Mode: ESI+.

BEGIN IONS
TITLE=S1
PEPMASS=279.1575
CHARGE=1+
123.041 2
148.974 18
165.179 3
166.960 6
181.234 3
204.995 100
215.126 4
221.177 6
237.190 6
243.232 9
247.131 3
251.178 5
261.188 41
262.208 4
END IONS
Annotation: Composition C16H23O4+; not identified further. This scan alone may not settle the call. Much of the strong signal is not assigned to this ion. Eluted at 14.3 min.

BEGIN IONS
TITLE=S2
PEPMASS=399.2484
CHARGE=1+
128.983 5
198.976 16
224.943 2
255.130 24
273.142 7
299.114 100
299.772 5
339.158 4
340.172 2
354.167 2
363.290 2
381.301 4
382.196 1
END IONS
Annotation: Composition C18H40O7P+; not identified further. This scan alone may not settle the call. Much of the strong signal is not assigned to this ion. Eluted at 14.4 min.

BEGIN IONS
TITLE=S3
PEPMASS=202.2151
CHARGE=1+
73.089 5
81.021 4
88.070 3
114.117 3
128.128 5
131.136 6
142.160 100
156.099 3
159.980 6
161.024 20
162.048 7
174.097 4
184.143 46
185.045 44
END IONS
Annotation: Ion formula probably C12H28NO+. Much of the strong signal is not assigned to this ion. Eluted at 14.4 min.

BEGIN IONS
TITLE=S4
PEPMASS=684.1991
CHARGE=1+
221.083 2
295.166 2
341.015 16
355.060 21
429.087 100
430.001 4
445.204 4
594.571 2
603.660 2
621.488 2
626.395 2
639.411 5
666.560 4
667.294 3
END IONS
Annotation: Reads as siloxane background ion. This scan alone may not settle the call. Confidence 0.93. Eluted at 14.5 min.

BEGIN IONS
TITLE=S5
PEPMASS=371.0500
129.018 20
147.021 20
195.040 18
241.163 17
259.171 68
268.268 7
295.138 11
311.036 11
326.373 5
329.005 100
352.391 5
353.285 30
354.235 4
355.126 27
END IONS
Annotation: Precursor loses C3H6 to 329.005. Small ions: 129.018 C5H5O4+. No confident formula. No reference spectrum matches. Eluted at 14.6 min.

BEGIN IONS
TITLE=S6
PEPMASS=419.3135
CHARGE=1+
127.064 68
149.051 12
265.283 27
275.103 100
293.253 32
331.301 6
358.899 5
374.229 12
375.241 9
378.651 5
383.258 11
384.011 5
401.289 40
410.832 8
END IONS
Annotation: Ion formula probably C26H43O4+. This scan alone may not settle the call. Much of the strong signal is not assigned to this ion. Eluted at 14.7 min.

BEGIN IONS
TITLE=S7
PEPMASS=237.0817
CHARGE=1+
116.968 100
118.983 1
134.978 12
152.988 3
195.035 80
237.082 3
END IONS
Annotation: Probably not a sample metabolite as such: calcium adduct ion, CaC8H21O3S+. Confidence 0.93. Eluted at 14.8 min.

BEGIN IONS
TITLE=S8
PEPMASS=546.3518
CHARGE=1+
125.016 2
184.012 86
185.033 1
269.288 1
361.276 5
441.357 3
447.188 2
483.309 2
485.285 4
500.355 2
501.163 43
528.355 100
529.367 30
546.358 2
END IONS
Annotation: Ion formula probably C28H53NO7P+. This scan alone may not settle the call. Much of the strong signal is not assigned to this ion. Eluted at 14.8 min.

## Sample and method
Species: Mus musculus
Instrument: LTQ Orbitrap Velos
Method: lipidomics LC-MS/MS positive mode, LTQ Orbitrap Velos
Material: lung
Time: 1 days
Study: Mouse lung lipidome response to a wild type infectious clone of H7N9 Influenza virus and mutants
Tags: omics, lipidomics, H7N9
MassIVE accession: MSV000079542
